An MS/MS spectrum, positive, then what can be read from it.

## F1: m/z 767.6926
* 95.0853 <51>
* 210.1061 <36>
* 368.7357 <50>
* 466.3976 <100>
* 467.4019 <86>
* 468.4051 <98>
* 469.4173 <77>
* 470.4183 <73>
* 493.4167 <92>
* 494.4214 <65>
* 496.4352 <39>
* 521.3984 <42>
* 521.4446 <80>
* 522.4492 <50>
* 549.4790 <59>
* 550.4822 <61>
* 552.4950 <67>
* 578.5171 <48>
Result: Ion formula probably C47H92NO6+. What was isolated is the M+1 isotope of that ion. Retention time: 11.0 min. Energy setting: 35.

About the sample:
Organism: Homo sapiens
Acquired on: Obitrap ID-X Tribrid
Study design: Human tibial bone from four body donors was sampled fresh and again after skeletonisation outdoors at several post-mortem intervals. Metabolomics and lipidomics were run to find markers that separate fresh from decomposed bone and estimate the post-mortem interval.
Time: 2-10 days (fresh, pre-placement)
Clinical group: deceased body donor
Decomposition stage: Fresh
Material: tibial bone
Method: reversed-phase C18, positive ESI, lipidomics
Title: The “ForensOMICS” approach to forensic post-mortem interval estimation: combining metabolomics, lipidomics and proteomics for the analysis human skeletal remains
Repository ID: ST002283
